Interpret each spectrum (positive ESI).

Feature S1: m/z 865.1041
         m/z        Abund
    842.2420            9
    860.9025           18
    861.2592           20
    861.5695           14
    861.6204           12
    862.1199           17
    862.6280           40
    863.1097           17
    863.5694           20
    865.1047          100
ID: Formula: undetermined. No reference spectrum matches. Observed at 9.9 min.

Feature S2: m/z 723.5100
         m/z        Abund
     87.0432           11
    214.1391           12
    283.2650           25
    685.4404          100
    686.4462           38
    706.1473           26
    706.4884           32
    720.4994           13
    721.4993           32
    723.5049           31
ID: Low-mass fragments fit 87.0432 C4H7O2+. Formula: undetermined. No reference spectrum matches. Observed at 10.7 min.

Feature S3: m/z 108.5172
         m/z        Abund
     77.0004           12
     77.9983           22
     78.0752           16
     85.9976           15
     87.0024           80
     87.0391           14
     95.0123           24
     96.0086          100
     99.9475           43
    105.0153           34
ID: Formula: undetermined. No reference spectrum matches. Observed at 11.1 min.

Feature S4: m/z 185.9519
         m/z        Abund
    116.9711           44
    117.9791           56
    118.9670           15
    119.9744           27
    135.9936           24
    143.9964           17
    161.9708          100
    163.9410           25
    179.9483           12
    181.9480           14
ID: Reads as inorganic or metal-containing ion. Observed at 11.3 min.

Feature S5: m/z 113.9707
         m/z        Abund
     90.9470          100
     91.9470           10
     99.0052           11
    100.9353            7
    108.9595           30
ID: Reads as inorganic or metal-containing ion. Observed at 12.8 min.

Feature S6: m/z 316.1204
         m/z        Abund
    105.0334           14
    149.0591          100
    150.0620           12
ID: Candidate ion formulas, none certain: C14H22NO5S+ 0.15. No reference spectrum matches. Observed at 12.9 min.

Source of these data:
Species: Homo sapiens
Acquired on: maXis
Preparation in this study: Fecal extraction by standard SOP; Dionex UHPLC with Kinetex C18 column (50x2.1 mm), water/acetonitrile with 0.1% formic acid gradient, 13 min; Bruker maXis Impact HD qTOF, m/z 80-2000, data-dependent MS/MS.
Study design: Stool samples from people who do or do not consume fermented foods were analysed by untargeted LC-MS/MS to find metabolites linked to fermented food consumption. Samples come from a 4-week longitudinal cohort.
Run details: material: feces
Project: Danone fermentation study
Tags: fecal, fermentation, fermented foods
MassIVE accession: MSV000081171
